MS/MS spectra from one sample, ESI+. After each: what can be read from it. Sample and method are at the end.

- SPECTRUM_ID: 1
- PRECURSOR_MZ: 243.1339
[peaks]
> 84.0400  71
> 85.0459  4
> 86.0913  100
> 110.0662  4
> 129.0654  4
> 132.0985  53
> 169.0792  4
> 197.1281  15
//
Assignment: Tentative composition C11H19N2O4+. A better scan would help confirm this. Much of the strong signal is not assigned to this ion. Retention 196 s.

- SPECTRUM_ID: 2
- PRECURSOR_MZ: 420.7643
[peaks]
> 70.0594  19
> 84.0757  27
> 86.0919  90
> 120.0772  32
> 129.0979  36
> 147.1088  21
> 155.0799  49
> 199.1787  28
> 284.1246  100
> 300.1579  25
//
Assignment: Unknown. Retention 217 s.

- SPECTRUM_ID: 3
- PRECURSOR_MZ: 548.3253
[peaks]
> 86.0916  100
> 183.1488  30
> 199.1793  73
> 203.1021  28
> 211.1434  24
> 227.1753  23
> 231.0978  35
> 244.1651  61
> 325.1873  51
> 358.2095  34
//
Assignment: Tentative composition C27H50NO8S+. The call may need more than this one scan. Much of the strong signal is not assigned to this ion. Retention 223 s.

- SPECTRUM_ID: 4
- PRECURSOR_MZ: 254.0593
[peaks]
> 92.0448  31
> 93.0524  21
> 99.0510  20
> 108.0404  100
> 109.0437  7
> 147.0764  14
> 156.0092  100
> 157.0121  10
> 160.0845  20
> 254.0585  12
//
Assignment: Likely formula C10H11N3O3S ([M+H]+, ion C10H12N3O3S+). Retention 233 s.

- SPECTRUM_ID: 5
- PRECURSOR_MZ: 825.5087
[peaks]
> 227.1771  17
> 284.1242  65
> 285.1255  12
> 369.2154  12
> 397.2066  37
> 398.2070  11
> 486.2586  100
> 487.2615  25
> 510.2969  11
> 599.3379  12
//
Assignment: Tentative composition C39H69N8O11+. Retention 281 s.
Fragment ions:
- 599.3379: C27H47N6O9+
- 510.2969: C31H42O6+•
- 486.2586: C26H36N3O6+

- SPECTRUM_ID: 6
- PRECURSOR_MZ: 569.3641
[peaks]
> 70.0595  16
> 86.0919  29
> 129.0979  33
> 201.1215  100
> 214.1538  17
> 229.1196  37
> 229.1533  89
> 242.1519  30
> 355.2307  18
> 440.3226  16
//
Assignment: Tentative composition C27H49N6O7+. Retention 315 s.
Fragment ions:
- 440.3226: C22H42N5O4+
- 229.1533: C11H21N2O3+
- 229.1196: C11H13N6+
- 214.1538: C10H20N3O2+

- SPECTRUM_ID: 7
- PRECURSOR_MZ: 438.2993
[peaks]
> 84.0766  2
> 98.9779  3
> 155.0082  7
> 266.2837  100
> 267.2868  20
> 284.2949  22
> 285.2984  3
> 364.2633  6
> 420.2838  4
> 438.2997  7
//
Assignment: Tentatively the lipid LPE O-16:1 (C21H44NO6P, [M+H]+). This ion alone may not settle the call. Retention 475 s.
Fragment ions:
- 438.2997: C21H45NO6P+ (precursor)
- 284.2949: C18H38NO+
- 266.2837: C18H36N+

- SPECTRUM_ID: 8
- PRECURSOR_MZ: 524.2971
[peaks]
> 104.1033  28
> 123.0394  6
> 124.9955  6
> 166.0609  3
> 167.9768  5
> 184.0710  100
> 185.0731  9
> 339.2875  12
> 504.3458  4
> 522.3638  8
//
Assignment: Tentative composition C22H48NNaO9P+. This ion alone may not settle the call. Retention 475 s.

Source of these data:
Organism or sample type: Homo sapiens
Instrument: maXis
Run details: method: Bruker maXis Impact II, C18 reversed-phase LC-MS/MS; extract: ethyl acetate and methanol; clinical group: cystic fibrosis; material: sputum
Title: Longitudinal CF Sputum Samples
MassIVE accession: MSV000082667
